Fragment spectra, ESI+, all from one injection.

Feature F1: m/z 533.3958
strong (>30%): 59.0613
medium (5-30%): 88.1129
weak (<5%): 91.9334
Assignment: By mass alone: 88.1129 C5H14N+, 59.0613 C2H7N2+. Formula candidates: C31H53N2O5+ (86% of fragment height). Observed at 310 s.

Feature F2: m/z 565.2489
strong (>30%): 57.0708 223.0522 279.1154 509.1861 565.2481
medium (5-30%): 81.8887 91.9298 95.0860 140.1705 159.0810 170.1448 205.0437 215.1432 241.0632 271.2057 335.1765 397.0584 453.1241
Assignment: Ion formula probably C29H43O7P2+. Observed at 405 s.
Peaks: m/z 57.0708 C4H9+ | m/z 95.0860 C7H11+ | m/z 159.0810 C11H11O+ | m/z 215.1432 C15H19O+ | m/z 241.0632 C11H14O4P+ | m/z 271.2057 C19H27O+ | m/z 453.1241 C21H27O7P2+ loss of C8H16 | m/z 509.1861 C25H35O7P2+ loss of C4H8 | m/z 565.2481 C29H43O7P2+ precursor

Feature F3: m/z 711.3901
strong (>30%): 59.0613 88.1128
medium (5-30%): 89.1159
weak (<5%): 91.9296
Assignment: By mass alone: 88.1128 C5H14N+, 59.0613 C2H7N2+. Observed at 414 s.

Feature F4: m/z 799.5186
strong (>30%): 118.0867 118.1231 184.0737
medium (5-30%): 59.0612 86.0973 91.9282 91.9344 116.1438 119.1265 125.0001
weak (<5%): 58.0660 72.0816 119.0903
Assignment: By mass alone: 118.1231 C6H16NO+, 118.0867 C5H12NO2+, 116.1438 C7H18N+, 86.0973 C5H12N+, 59.0612 C2H7N2+. Observed at 670 s.

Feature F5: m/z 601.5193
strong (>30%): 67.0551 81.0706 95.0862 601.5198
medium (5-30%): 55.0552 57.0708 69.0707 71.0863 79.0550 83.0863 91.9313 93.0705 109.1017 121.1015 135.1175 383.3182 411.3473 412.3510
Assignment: Ion formula probably C39H69O4+. Observed at 810 s.
Peaks: m/z 55.0552 C4H7+ | m/z 57.0708 C4H9+ | m/z 67.0551 C5H7+ | m/z 69.0707 C5H9+ | m/z 71.0863 C5H11+ | m/z 79.0550 C6H7+ | m/z 81.0706 C6H9+ | m/z 83.0863 C6H11+ | m/z 93.0705 C7H9+ | m/z 95.0862 C7H11+ | m/z 109.1017 C8H13+ | m/z 121.1015 C9H13+ | m/z 135.1175 C10H15+ | m/z 383.3182 C23H43O4+ | m/z 411.3473 C25H47O4+ loss of C14H22 | m/z 601.5198 C39H69O4+ precursor

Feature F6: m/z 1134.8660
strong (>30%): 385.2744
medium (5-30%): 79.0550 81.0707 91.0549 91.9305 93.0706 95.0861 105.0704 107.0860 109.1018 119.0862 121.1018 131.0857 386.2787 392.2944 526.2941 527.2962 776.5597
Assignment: By mass alone: 131.0857 C10H11+, 121.1018 C9H13+, 119.0862 C9H11+, 109.1018 C8H13+, 107.0860 C8H11+, 105.0704 C8H9+, 95.0861 C7H11+, 93.0706 C7H9+, 91.0549 C7H7+, 81.0707 C6H9+, 79.0550 C6H7+. Observed at 921 s.

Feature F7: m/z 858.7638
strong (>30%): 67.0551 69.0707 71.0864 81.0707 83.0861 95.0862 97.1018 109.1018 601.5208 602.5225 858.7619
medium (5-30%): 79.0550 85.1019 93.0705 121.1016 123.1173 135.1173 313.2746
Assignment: By mass alone: 135.1173 C10H15+, 123.1173 C9H15+, 121.1016 C9H13+, 109.1018 C8H13+, 97.1018 C7H13+, 95.0862 C7H11+, 93.0705 C7H9+, 85.1019 C6H13+, 83.0861 C6H11+, 81.0707 C6H9+, 79.0550 C6H7+, 71.0864 C5H11+, 69.0707 C5H9+, 67.0551 C5H7+. Observed at 988 s.

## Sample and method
Acquired on: Q-Exactive
Preparation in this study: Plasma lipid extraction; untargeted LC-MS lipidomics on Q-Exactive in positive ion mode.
Run type: pooled QC
Data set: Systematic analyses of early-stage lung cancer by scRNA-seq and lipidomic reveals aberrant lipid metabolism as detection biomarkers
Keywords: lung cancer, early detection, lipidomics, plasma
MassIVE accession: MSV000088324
